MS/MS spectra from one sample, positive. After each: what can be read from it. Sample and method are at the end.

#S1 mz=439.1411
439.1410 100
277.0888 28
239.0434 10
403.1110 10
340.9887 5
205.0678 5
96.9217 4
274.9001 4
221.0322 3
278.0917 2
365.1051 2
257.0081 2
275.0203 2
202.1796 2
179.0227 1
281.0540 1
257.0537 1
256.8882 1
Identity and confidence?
Composition C15H28NaO13+; not identified further. This scan alone may not settle the call. RT 0.3 min.

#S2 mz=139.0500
121.0394 100 C6H5N2O+ (H2O lost)
139.0500 92 C6H7N2O2+ precursor
97.0507 21
74.0963 17
95.0602 11 C5H7N2+ (CO2 lost)
122.0429 6
110.0459 5
93.0445 5 C5H5N2+ (CH2O2 lost)
Annotation?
Likely formula C6H6N2O2 ([M+H]+, ion C6H7N2O2+). This scan alone may not settle the call. RT 0.3 min.
Possible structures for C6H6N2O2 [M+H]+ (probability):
  18% Urocanic acid, O=C(O)C=Cc1cnc[nH]1
  9% 2-aminonicotinic acid, Nc1ncccc1C(=O)O
  5% 4-aminonicotinic acid, Nc1ccncc1C(=O)O
  68% something else

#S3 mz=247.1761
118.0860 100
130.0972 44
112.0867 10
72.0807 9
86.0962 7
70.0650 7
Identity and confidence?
Fragments with one fitting formula: 130.0972 C5H12N3O+, 118.0860 C5H12NO2+, 112.0867 C5H10N3+, 86.0962 C5H12N+, 72.0807 C4H10N+, 70.0650 C4H8N+. Tentative formulas, best first: C10H23N4O3+ 0.38. RT 0.3 min.

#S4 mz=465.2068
303.1541 100 C13H23N2O6+
98.0598 57 C5H8NO+
465.2065 42 C19H33N2O11+ precursor
235.1070 27 C12H15N2O3+
116.0703 25 C5H10NO2+
250.1067 14 C13H16NO4+
99.0438 13 C5H7O2+
218.0806 12 C12H12NO3+
304.1580 9
188.0913 8 C8H14NO4+
85.0282 8 C4H5O2+
176.0702 7 C10H10NO2+
285.1438 7 C13H21N2O5+
71.0490 6 C4H7O+
238.1067 6 C12H16NO4+
367.1012 5
138.0546 5 C7H8NO2+
Identity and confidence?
Tentatively COC1=C(NC(CCC(N)=O)COC2OC(CO)C(O)C(O)C2O)CC(O)(CO)CC1=O or a related isomer (C19H32N2O11, [M+H]+). RT 0.3 min.
Possible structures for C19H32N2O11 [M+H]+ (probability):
  26% COC1=C(NC(CCC(N)=O)COC2OC(CO)C(O)C(O)C2O)CC(O)(CO)CC1=O
  13% COC1=C(NC(CCC(N)=O)COC2C(CO)OC(O)C(O)C2O)CC(O)(CO)CC1=O
  61% something else

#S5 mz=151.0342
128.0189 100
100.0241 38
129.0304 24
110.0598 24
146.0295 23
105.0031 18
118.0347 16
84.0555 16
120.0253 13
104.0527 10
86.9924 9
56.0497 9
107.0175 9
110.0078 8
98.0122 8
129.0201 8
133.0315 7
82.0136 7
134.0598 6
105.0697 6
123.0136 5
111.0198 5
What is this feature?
Fragments with one fitting formula: 84.0555 C3H6N3+. RT 0.3 min.

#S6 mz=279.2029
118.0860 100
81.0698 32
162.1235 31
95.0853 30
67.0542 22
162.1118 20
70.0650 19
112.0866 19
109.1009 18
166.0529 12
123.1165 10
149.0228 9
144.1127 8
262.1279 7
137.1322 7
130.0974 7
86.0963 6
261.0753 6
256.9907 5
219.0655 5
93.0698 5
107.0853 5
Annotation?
Fragments with one fitting formula: 162.1235 C6H16N3O2+, 162.1118 C7H16NO3+, 144.1127 C6H14N3O+, 137.1322 C10H17+, 130.0974 C5H12N3O+, 123.1165 C9H15+, 118.0860 C5H12NO2+, 109.1009 C8H13+, 95.0853 C7H11+, 86.0963 C5H12N+, 81.0698 C6H9+, 70.0650 C4H8N+, 67.0542 C5H7+. Often a marker: 70.0650 (proline immonium); isomers are possible. RT 0.3 min.

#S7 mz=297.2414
136.0755 100
81.0697 86 C6H9+
95.0853 78 C7H11+
71.0854 68 C5H11+
67.0542 63 C5H7+
279.2314 60 C18H31O2+ (H2O lost)
99.0802 56 C6H11O+
109.1010 50 C8H13+
97.1010 40 C7H13+
69.0698 38 C5H9+
121.1009 32
136.0616 32
83.0853 32 C6H11+
147.1166 31 C11H15+
107.0851 29 C8H11+
93.0696 29 C7H9+
125.0958 27 C8H13O+
123.1164 26 C9H15+
135.1167 26 C10H15+
57.0700 24 C4H9+
79.0542 23 C6H7+
261.2205 23 C18H29O+ (2 H2O lost)
Which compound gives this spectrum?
Composition C18H33O3+; not identified further. RT 0.3 min.

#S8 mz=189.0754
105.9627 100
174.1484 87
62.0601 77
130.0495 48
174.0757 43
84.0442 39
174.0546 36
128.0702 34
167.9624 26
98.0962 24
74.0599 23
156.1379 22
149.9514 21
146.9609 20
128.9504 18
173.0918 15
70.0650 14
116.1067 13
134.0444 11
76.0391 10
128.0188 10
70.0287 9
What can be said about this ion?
Fragments with one fitting formula: 130.0495 C5H8NO3+, 128.0702 C6H10NO2+, 84.0442 C4H6NO+, 70.0650 C4H8N+, 70.0287 C3H4NO+. Often a marker: 84.0442 (glutamate or glutamine fragment); isomers are possible. RT 0.3 min.

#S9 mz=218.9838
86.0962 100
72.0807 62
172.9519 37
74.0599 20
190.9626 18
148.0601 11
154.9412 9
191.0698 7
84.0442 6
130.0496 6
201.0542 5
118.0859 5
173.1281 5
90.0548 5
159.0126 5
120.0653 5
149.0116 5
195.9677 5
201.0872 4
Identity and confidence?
Unknown. RT 0.3 min.

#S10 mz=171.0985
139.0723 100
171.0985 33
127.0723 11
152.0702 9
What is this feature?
Likely 2-N-(methoxymethyl)-1,3,5-triazine-2,4,6-triamine, COCNc1nc(N)nc(N)n1 (C5H10N6O, [M+H]+). Likely class: Triazines. RT 0.4 min.
Possible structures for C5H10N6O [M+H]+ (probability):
  73% 2-N-(methoxymethyl)-1,3,5-triazine-2,4,6-triamine, COCNc1nc(N)nc(N)n1
  27% something else

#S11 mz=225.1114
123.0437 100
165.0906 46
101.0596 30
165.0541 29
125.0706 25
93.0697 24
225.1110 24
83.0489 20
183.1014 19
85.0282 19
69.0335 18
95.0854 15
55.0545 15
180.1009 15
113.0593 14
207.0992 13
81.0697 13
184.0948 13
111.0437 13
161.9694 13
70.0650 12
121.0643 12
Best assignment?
Losses from the precursor: C2H2O to 183.1014, C2H4O2 to 165.0906, C5H8O4 to 93.0697. Fragments with one fitting formula: 123.0437 C7H7O2+, 121.0643 C8H9O+, 113.0593 C6H9O2+, 111.0437 C6H7O2+, 101.0596 C5H9O2+, 95.0854 C7H11+, 93.0697 C7H9+, 85.0282 C4H5O2+, 83.0489 C5H7O+, 81.0697 C6H9+, 70.0650 C4H8N+, 69.0335 C4H5O+, 55.0545 C4H7+. RT 0.4 min.

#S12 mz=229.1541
229.1544 100 C11H21N2O3+ precursor
142.0860 12 C7H12NO2+ (C4H9NO lost)
70.0650 9 C4H8N+
166.0471 6
198.0869 6
114.0547 6 C5H8NO2+
144.0765 6
175.9763 4
109.1010 4 C8H13+
183.1128 4 C9H15N2O2+ (C2H6O lost)
84.0806 4 C5H10N+
180.0764 4
114.0660 3
184.1080 3
72.0807 3 C4H10N+
67.0542 3 C5H7+
205.9867 3
173.9843 3
84.0442 3 C4H6NO+
74.0598 3 C3H8NO+
193.9868 3
155.9737 3
What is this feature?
Best ion formula, uncertain: C11H21N2O3+. RT 0.4 min.

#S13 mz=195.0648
137.0594 100 C8H9O2+ (C2H2O2 lost)
153.0906 56
109.0645 42 C7H9O+ (C3H2O3 lost)
81.0697 37 C6H9+
125.0230 29 C6H5O3+ (C4H6O lost)
181.0854 29
142.0495 24
139.0386 20 C7H7O3+ (C3H4O lost)
125.0594 17 C7H9O2+ (C3H2O2 lost)
180.1013 16
139.0750 15 C8H11O2+ (C2O2 lost)
151.0750 12 C9H11O2+ (CO2 lost)
133.0645 12 C9H9O+ (CH2O3 lost)
115.0387 9 C5H7O3+ (C5H4O lost)
111.0801 8 C7H11O+ (C3O3 lost)
105.0697 8 C8H9+ (C2H2O4 lost)
97.0282 8 C5H5O2+ (C5H6O2 lost)
156.1015 7
100.0390 6
179.0695 6
135.0801 6
178.0858 6
What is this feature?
Likely formula C10H10O4 ([M+H]+, ion C10H11O4+). RT 0.4 min.

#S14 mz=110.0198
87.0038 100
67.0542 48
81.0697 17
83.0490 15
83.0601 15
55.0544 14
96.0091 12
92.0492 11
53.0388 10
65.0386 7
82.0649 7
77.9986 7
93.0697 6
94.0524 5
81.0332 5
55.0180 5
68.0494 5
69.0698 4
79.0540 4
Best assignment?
Fragments with one fitting formula: 65.0386 C5H5+. RT 0.4 min.

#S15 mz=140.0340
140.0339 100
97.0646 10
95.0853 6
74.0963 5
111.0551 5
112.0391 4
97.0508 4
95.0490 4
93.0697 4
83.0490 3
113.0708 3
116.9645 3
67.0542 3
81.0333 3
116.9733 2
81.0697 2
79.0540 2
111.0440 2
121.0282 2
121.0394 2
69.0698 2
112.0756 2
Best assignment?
Best ion formula, uncertain: C6H6NO3+. This scan alone may not settle the call. RT 0.5 min.

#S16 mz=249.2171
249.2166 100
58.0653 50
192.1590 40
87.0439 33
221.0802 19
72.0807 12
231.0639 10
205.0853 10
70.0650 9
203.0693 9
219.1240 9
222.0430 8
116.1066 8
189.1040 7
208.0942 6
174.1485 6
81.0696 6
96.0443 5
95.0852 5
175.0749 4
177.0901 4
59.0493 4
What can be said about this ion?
Fragments with one fitting formula: 174.1485 C9H20NO2+, 116.1066 C6H14NO+, 72.0807 C4H10N+, 59.0493 C3H7O+, 58.0653 C3H8N+. RT 0.5 min.

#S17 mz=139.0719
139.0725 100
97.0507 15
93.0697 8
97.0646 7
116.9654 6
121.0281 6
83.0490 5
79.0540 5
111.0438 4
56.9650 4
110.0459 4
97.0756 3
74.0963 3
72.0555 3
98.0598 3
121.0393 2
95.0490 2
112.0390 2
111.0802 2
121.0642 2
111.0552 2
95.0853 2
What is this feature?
Composition C4H7N6+; not identified further. This scan alone may not settle the call. RT 0.5 min.

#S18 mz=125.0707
125.0706 100 C6H9N2O+ precursor
79.0177 7 C5H3O+ (CH6N2 lost)
97.0758 7 C5H9N2+ (CO lost)
97.0282 7
84.9595 5
82.0524 4
107.0602 3 C6H7N2+ (H2O lost)
79.0541 3
69.0334 3 C4H5O+ (C2H4N2 lost)
97.0648 3
83.0490 2 C5H7O+ (CH2N2 lost)
96.0442 2 C5H6NO+ (CH3N lost)
96.0680 2
56.0496 1 C3H6N+ (C3H3NO lost)
108.0682 1 C6H8N2+•
80.0493 1 C5H6N+ (CH3NO lost)
55.0544 1 C4H7+ (C2H2N2O lost)
81.0697 1
102.9701 1
98.0598 1 C5H8NO+ (HCN lost)
83.0600 1 C4H7N2+ (C2H2O lost)
55.0180 1 C3H3O+ (C3H6N2 lost)
Best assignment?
Likely formula C6H8N2O ([M+H]+, ion C6H9N2O+). RT 0.5 min.

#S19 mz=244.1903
244.1902 100 C13H26NO3+ precursor
144.1016 57 C7H14NO2+
151.0724 46
104.0704 20 C4H10NO2+
87.0439 17 C4H7O2+
165.0881 15
195.0985 11
100.0755 8 C5H10NO+
181.0969 7
70.0650 7 C4H8N+
86.0962 6 C5H12N+
213.1090 5
85.0646 5 C5H9O+
123.1167 5 C9H15+
200.1025 4
208.0959 4
57.0700 3 C4H9+
197.1284 3
81.0697 3 C6H9+
226.1067 3
163.0722 3
102.0911 3 C5H12NO+
What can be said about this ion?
Likely formula C13H25NO3 ([M+H]+, ion C13H26NO3+). RT 0.6 min.
Possible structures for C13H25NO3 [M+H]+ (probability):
  9% CC(=O)OCCN1C(C)(C)CC(O)CC1(C)C (in silico)
  3% CC1(C)CC(O)CC(C)(C)N1CCCC(=O)O
  88% something else

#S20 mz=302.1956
302.1952 100 C15H28NO5+ precursor
102.0911 54 C5H12NO+
202.1070 47 C9H16NO4+
123.1165 18 C9H15+
116.0704 16 C5H10NO2+
162.0757 15 C6H12NO4+
159.1126 9
145.0492 9 C6H9O4+
81.0697 5 C6H9+
261.0757 5
70.0651 4 C4H8N+
62.0602 4 C2H8NO+
279.1180 4
85.0644 3 C5H9O+
84.0805 3 C5H10N+
86.0961 3 C5H12N+
156.1014 2 C8H14NO2+
187.1078 2
Identity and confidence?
Tentatively CC1(C)CC(O)CC(C)(C)N1CCOC(=O)CCC(=O)O or a related isomer (C15H27NO5, [M+H]+). RT 0.6 min.
Possible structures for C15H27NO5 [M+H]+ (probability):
  35% CC1(C)CC(O)CC(C)(C)N1CCOC(=O)CCC(=O)O
  5% CC1(C)CC(OC(=O)CCC(=O)O)CC(C)(C)N1CCO
  3% CC1(C)CC(O)CC(C)(C)N1CCOC(=O)CCOC=O
  57% something else

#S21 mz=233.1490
74.0599 100 C3H8NO+
132.1016 30 C6H14NO2+
86.0962 21 C5H12N+
187.1438 20 C9H19N2O2+ (CH2O2 lost)
233.1492 16 C10H21N2O4+ precursor
56.0497 8 C3H6N+
215.1386 6 C10H19N2O3+ (H2O lost)
58.0653 5 C3H8N+
What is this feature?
Likely formula C10H20N2O4 ([M+H]+, ion C10H21N2O4+). Likely class: Carboxylic acids and derivatives. RT 0.6 min.
Possible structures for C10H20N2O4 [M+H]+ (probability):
  30% Threonylleucine, CC(C)CC(NC(=O)C(N)C(C)O)C(=O)O
  10% Thr-Ile, CCC(C)C(NC(=O)C(N)C(C)O)C(=O)O
  60% something else

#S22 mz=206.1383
76.0755 100 C3H10NO+
206.1380 67 C9H20NO4+ precursor
188.1277 31 C9H18NO3+ (H2O lost)
188.0337 30
102.0548 26 C4H8NO2+
170.1171 15 C9H16NO2+ (2 H2O lost)
58.0652 12 C3H8N+
74.0235 9 C2H4NO2+
103.0751 5 C5H11O2+
85.0647 5 C5H9O+
69.0698 5 C5H9+
165.0663 5
147.1164 4
95.0489 4 C6H7O+
93.0697 4 C7H9+
108.0440 4 C6H6NO+ (C3H14O3 lost)
Best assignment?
Tentatively Dexpanthenol, CC(C)(CO)C(O)C(=O)NCCCO or a related isomer (C9H19NO4, [M+H]+). RT 0.6 min.
Possible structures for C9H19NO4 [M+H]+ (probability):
  26% Dexpanthenol, CC(C)(CO)C(O)C(=O)NCCCO
  74% something else

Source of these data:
Sample origin: Alternaria
Mass spectrometer: Q Exactive
Preparation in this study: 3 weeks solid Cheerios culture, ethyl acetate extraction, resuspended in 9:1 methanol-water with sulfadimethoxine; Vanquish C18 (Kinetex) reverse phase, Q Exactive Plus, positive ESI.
Material: fungal culture extract
Extract: ethyl acetate
Method: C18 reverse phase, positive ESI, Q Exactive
Time: 3 weeks
Title: Chemical and Genetic Fungal Diversity
